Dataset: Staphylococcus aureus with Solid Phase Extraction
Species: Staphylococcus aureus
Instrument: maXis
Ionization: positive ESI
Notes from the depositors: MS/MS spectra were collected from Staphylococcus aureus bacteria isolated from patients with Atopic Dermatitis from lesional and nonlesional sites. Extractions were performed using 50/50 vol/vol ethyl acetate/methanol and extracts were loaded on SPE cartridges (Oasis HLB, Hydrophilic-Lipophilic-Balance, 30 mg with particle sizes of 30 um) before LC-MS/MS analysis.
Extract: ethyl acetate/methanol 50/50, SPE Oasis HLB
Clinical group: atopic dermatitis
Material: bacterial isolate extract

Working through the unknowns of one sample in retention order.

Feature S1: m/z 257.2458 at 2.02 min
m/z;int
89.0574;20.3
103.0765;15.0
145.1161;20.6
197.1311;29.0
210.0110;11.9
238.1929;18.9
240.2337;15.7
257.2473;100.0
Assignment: Ion formula probably C16H33O2+. This scan alone may not settle the call. Some main peaks are unassigned, so the spectrum may be mixed.

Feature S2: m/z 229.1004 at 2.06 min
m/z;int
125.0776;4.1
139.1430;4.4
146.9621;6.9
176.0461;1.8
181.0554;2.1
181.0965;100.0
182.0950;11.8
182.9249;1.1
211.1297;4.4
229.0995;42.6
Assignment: Ion C10H17N2O2S+, likely [M+H]+ of C10H16N2O2S; structure open. This scan alone may not settle the call.
Ranked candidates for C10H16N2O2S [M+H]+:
- cyclo(methionylpropyl), CSCCC1NC(=O)C2CCCN2C1=O (0.26)
- other (0.74)
Peak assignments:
- 229.0995 = C10H17N2O2S+ (precursor)
- 181.0965 = C9H13N2O2+ (CH4S lost)

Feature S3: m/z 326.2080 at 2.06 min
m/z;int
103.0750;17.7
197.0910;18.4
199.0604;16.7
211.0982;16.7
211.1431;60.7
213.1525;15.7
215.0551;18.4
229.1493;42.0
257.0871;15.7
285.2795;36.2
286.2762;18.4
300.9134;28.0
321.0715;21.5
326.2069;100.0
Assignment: Ion formula probably C16H28N3O4+. This scan alone may not settle the call.

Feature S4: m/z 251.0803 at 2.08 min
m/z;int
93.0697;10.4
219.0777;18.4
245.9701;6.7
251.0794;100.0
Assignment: Ion formula C10H16N2NaO2S+; adduct and structure open. This ion alone may not settle the call.

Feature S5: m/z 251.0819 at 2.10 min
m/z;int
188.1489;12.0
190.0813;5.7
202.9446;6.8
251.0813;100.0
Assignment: Ion formula C10H16N2NaO2S+; adduct and structure open. This ion alone may not settle the call.

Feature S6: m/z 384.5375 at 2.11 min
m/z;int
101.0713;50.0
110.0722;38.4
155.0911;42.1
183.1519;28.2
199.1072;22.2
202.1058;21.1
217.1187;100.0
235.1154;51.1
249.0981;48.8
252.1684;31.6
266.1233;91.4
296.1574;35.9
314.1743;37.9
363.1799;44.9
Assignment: Low-mass fragments fit 101.0713 C4H9N2O+. No formula scored well. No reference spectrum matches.

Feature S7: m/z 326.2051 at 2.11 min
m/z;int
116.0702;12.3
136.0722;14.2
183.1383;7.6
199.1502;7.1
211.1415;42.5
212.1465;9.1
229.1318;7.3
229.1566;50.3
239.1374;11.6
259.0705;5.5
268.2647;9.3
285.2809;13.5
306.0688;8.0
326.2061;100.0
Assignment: Ion formula probably C16H28N3O4+.
Ranked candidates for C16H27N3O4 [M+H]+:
- CC(C)C(NC(=O)C1CCN(C(=O)C2CCCN2)CC1)C(=O)O (0.46)
- other (0.54)
Peak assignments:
- 326.2061 = C16H28N3O4+ (precursor)
- 239.1374 = C12H19N2O3+ (C4H9NO lost)
- 229.1318 = C14H17N2O+ (C2H11NO3 lost)
- 211.1415 = C11H19N2O2+
- 183.1383 = C11H19O2+
- 136.0722 = C3H10N3O3+
- 116.0702 = C5H10NO2+

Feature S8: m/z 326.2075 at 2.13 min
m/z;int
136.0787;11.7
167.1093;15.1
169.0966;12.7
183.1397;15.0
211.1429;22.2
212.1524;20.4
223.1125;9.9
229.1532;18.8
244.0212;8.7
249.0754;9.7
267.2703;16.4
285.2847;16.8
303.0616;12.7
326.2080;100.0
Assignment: Ion formula probably C16H28N3O4+. This scan alone may not settle the call.
